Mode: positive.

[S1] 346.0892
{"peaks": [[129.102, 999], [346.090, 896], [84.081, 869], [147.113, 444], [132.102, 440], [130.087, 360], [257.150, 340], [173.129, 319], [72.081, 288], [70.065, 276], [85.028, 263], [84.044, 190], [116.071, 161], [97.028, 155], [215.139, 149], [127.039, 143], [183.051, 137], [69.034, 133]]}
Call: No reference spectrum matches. Tentative formulas, best first: C13H20N3O4S2+ (91% of fragment height). Low-mass fragments fit 132.102 C6H14NO2+, 130.087 C6H12NO2+, 129.102 C6H13N2O+, 127.039 C6H7O3+, 116.071 C5H10NO2+, 97.028 C5H5O2+, 85.028 C4H5O2+, 84.081 C5H10N+, 84.044 C4H6NO+, 72.081 C4H10N+, 70.065 C4H8N+, 69.034 C4H5O+. Commonly read as 84.081 (lysine or pipecolate immonium), 84.044 (glutamate or glutamine fragment), 70.065 (proline immonium), though other structures fit. Retention time: 15 s.

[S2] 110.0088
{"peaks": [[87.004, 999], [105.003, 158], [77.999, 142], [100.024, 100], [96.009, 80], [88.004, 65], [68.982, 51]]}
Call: Likely magnesium adduct ion: MgC3H4NO2+. Retention time: 6 s.

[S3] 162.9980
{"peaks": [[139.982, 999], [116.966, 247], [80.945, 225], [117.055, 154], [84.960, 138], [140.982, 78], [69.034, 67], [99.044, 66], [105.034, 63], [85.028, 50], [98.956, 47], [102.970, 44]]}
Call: Likely inorganic or metal-containing ion. A better scan would help confirm this. Retention time: 6 s.

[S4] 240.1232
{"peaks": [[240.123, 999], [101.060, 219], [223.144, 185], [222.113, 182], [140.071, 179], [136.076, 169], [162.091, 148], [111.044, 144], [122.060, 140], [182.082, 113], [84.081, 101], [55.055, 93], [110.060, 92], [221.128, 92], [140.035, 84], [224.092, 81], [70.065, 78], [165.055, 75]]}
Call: Ion C12H18NO4+, likely [M+H]+ of C12H17NO4; structure open. Retention time: 27 s.
Assigned peaks: 55.055 C4H7+ (loss of C8H11NO4); 70.065 C4H8N+ (loss of C8H10O4); 84.081 C5H10N+ (loss of C7H8O4); 101.060 C5H9O2+ (loss of C7H9NO2); 110.060 C6H8NO+ (loss of C6H10O3); 111.044 C6H7O2+ (loss of C6H11NO2); 122.060 C7H8NO+ (loss of C5H10O3); 136.076 C8H10NO+ (loss of C4H8O3); 140.035 C6H6NO3+ (loss of C6H12O); 140.071 C7H10NO2+ (loss of C5H8O2); 162.091 C10H12NO+ (loss of C2H6O3); 165.055 C9H9O3+ (loss of C3H9NO); 182.082 C9H12NO3+ (loss of C3H6O); 222.113 C12H16NO3+ (loss of H2O); 224.092 C11H14NO4+ (loss of CH4); 240.123 C12H18NO4+ precursor

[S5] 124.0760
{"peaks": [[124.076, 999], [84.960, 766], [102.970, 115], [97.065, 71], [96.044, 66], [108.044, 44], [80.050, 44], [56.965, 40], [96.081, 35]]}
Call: Ion formula C7H10NO+; adduct and structure open. A better scan would help confirm this. Retention time: 23 s.

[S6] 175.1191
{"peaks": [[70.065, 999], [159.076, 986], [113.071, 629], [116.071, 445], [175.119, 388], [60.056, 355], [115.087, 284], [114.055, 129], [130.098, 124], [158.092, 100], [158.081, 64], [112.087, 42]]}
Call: [M+H]+ of C6H14N4O2, probably Arginine, NC(N)=NCCCC(N)C(=O)O. Class: Carboxylic acids and derivatives. Retention time: 14 s.
Chance of each structure for C6H14N4O2 [M+H]+: Arginine, NC(N)=NCCCC(N)C(=O)O: 88%; none of these: 12%
Assigned peaks: 70.065 C4H8N+ (loss of C2H7N3O2); 112.087 C5H10N3+ (loss of CH5NO2); 113.071 C5H9N2O+ (loss of CH6N2O); 114.055 C5H8NO2+ (loss of CH7N3); 115.087 C5H11N2O+ (loss of CH4N2O); 116.071 C5H10NO2+ (piece *CCCC(N)C(=O)O); 130.098 C5H12N3O+ (loss of CH3NO); 158.092 C6H12N3O2+ (loss of NH3); 175.119 C6H15N4O2+ precursor

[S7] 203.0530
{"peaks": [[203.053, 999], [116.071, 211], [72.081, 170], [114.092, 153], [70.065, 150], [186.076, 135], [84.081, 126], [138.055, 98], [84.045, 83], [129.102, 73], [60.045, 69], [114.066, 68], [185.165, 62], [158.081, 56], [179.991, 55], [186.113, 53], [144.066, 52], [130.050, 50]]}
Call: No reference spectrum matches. No confident formula. Low-mass fragments fit 138.055 C7H8NO2+, 130.050 C5H8NO3+, 84.045 C4H6NO+, 60.045 C2H6NO+. Commonly read as 84.045 (glutamate or glutamine fragment), though other structures fit. Retention time: 16 s.

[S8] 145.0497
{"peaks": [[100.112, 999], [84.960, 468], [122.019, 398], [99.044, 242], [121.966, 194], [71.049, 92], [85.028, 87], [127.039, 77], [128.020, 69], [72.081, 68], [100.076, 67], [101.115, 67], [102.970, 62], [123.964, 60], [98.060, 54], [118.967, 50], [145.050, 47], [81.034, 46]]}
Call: Ion formula C6H9O4+; adduct and structure open. Some main peaks are unassigned, so the spectrum may be mixed. Retention time: 10 s.

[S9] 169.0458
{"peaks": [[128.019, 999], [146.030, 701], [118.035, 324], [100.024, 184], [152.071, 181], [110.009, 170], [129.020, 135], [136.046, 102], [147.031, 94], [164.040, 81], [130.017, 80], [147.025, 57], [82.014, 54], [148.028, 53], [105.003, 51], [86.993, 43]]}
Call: Likely magnesium adduct ion: MgC5H9N2O3+. A better scan would help confirm this. Retention time: 12 s.

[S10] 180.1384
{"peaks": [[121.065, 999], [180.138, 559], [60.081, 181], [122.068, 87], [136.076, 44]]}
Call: [M]+ of C11H18NO, probably Candicine, C[N+](C)(C)CCc1ccc(O)cc1. Retention time: 24 s.
Chance of each structure for C11H18NO [M]+: Candicine, C[N+](C)(C)CCc1ccc(O)cc1: 87%; none of these: 13%
Assigned peaks: 60.081 C3H10N+ protonated trimethylamine; 121.065 C8H9O+ (piece *CCc1ccc(O)cc1); 136.076 C8H10NO+ (loss of C3H8); 180.138 C11H18NO+ precursor

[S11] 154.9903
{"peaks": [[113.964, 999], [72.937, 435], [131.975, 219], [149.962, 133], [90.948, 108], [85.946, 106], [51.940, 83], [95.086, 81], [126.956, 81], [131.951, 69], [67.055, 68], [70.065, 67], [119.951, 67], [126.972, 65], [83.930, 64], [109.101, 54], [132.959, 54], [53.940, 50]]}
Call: Likely inorganic or metal-containing ion. Retention time: 8 s.

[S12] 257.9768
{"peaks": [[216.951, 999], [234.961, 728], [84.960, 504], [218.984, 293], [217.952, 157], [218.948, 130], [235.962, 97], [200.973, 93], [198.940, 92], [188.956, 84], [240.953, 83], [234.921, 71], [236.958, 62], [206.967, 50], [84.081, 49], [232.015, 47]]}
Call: Likely inorganic or metal-containing ion. Retention time: 12 s.

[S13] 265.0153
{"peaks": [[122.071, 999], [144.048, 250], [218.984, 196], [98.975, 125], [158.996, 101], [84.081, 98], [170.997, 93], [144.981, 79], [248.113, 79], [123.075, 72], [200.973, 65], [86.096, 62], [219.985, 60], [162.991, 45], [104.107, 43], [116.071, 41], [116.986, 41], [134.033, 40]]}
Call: Likely calcium adduct ion: CaC12H10O3Na+. A better scan would help confirm this. Retention time: 14 s.

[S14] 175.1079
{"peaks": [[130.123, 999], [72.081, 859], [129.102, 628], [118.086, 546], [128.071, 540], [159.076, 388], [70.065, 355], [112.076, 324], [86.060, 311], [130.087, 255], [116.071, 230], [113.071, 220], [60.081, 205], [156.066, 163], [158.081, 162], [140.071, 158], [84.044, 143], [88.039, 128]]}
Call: Likely Gly-Val, CC(C)C(NC(=O)CN)C(=O)O or a close isomer (C7H14N2O3, [M+H]+). Class: Carboxylic acids and derivatives. Retention time: 23 s.
Chance of each structure for C7H14N2O3 [M+H]+: Gly-Val, CC(C)C(NC(=O)CN)C(=O)O: 83%; none of these: 17%
Assigned peaks: 60.081 C3H10N+ (loss of C4H5NO3); 70.065 C4H8N+ (loss of C3H7NO3); 72.081 C4H10N+ (loss of C3H5NO3); 84.044 C4H6NO+ (loss of C3H9NO2); 86.060 C4H8NO+ (loss of C3H7NO2); 88.039 C3H6NO2+ (loss of C4H9NO); 112.076 C6H10NO+ (loss of CH5NO2); 113.071 C5H9N2O+ (loss of C2H6O2); 116.071 C5H10NO2+ (loss of C2H5NO); 118.086 C5H12NO2+ (loss of C2H3NO); 128.071 C6H10NO2+ (loss of CH5NO); 129.102 C6H13N2O+ (loss of CH2O2); 130.087 C6H12NO2+ (loss of CH3NO); 140.071 C7H10NO2+ (loss of H2O + NH3); 158.081 C7H12NO3+ (loss of NH3); 159.076 C6H11N2O3+ (loss of CH4)

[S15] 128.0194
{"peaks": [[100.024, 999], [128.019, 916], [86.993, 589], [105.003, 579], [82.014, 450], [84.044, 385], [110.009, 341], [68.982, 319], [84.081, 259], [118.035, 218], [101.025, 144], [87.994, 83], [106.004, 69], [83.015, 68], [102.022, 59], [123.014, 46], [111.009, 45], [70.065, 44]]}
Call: Likely magnesium adduct ion: MgC3H6NO3+. Retention time: 14 s.

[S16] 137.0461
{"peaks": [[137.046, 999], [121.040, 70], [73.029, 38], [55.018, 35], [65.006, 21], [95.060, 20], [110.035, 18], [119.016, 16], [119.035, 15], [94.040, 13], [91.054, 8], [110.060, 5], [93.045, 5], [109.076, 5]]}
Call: Ion formula C5H5N4O+; adduct and structure open. Retention time: 18 s.

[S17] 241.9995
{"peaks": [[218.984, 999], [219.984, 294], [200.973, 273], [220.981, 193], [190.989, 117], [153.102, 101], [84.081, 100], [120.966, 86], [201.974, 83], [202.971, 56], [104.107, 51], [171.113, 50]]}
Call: Likely inorganic or metal-containing ion. Retention time: 14 s.

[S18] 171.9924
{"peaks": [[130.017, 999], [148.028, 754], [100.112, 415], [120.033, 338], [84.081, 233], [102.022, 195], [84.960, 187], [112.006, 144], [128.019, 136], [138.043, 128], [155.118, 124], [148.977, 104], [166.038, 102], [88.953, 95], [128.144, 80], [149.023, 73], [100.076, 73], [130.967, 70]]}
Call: Likely inorganic or metal-containing ion. A better scan would help confirm this. Retention time: 12 s.

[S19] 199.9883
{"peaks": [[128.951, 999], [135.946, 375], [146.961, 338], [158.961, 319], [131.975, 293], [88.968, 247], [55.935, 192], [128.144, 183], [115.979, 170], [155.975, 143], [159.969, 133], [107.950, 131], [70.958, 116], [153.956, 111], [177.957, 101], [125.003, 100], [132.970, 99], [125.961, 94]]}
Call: Likely inorganic or metal-containing ion. Retention time: 5 s.

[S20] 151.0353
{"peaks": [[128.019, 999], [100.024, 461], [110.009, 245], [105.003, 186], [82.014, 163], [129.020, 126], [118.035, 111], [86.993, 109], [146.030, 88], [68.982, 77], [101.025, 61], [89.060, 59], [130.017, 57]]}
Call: Likely magnesium adduct ion: MgC5H7N2O2+. Retention time: 5 s.

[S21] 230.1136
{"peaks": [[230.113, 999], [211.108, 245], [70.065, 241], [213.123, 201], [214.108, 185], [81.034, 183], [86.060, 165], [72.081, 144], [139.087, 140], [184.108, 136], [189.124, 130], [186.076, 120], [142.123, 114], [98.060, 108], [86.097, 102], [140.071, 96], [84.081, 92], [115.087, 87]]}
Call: Ion C9H16N3O4+, likely [M+H]+ of C9H15N3O4; structure open. A better scan would help confirm this. Retention time: 24 s.
Assigned peaks: 70.065 C4H8N+ (loss of C5H8N2O4); 72.081 C4H10N+ (loss of C5H6N2O4); 81.034 C5H5O+ (loss of C4H11N3O3); 84.081 C5H10N+ (loss of C4H6N2O4); 86.060 C4H8NO+ (loss of C5H8N2O3); 86.097 C5H12N+ (loss of C4H4N2O4); 98.060 C5H8NO+ (loss of C4H8N2O3); 115.087 C5H11N2O+ (loss of C4H5NO3); 139.087 C7H11N2O+ (loss of C2H5NO3); 140.071 C7H10NO2+ (loss of C2H6N2O2); 142.123 C8H16NO+ (loss of CN2O3); 184.108 C8H14N3O2+ (loss of CH2O2); 186.076 C8H12NO4+ (loss of CH4N2); 230.113 C9H16N3O4+ precursor

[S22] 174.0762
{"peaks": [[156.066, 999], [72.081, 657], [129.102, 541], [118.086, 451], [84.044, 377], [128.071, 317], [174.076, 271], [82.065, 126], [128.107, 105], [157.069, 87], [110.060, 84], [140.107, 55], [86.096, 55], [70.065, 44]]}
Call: Ion C7H12NO4+, likely [M+H]+ of C7H11NO4; structure open. Retention time: 20 s.
Assigned peaks: 70.065 C4H8N+ (loss of C3H4O4); 72.081 C4H10N+ (loss of C3H2O4); 82.065 C5H8N+ (loss of C2H4O4); 84.044 C4H6NO+ (loss of C3H6O3); 86.096 C5H12N+ (loss of C2O4); 110.060 C6H8NO+ (loss of CH2O2 + H2O); 118.086 C5H12NO2+ (loss of C2O2); 128.071 C6H10NO2+ (loss of CH2O2); 156.066 C7H10NO3+ (loss of H2O); 174.076 C7H12NO4+ precursor

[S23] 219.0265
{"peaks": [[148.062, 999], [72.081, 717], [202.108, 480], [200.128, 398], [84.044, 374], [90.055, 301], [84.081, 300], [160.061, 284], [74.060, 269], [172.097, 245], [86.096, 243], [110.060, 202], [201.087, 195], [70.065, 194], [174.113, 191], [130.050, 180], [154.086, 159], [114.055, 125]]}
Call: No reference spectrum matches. No confident formula. Low-mass fragments fit 130.050 C5H8NO3+, 114.055 C5H8NO2+, 90.055 C3H8NO2+, 84.044 C4H6NO+, 74.060 C3H8NO+, 70.065 C4H8N+. Commonly read as 84.044 (glutamate or glutamine fragment), 70.065 (proline immonium), though other structures fit. Retention time: 17 s.

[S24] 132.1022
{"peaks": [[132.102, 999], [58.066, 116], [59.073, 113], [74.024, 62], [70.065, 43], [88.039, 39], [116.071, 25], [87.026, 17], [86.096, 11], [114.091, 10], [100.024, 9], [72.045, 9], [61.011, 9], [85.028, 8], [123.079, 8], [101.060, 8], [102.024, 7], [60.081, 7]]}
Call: Ion C6H14NO2+, likely [M+H]+ of C6H13NO2; structure open. Retention time: 16 s.
Chance of each structure: Leucine, CC(C)CC(N)C(=O)O as [M+H]+: 6%; Alanine betaine, CC(C(=O)[O-])[N+](C)(C)C as [M+H]+: 4%; 2-hydroxy-4,4-dimethylmorpholin-4-ium, C[N+]1(C)CCOC(O)C1 as [M]+: 3%; none of these: 87%
Assigned peaks: 58.066 C3H8N+ (loss of C3H6O2); 60.081 C3H10N+ (loss of C3H4O2); 70.065 C4H8N+ (loss of C2H6O2); 72.045 C3H6NO+ (loss of C3H8O); 74.024 C2H4NO2+ (loss of C4H10); 86.096 C5H12N+ (loss of CH2O2); 88.039 C3H6NO2+ (loss of C3H8); 101.060 C5H9O2+ (loss of CH5N); 114.091 C6H12NO+ (loss of H2O); 116.071 C5H10NO2+ (loss of CH4); 132.102 C6H14NO2+ precursor

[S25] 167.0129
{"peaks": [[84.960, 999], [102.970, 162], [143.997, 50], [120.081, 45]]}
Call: Likely inorganic or metal-containing ion. Retention time: 5 s.
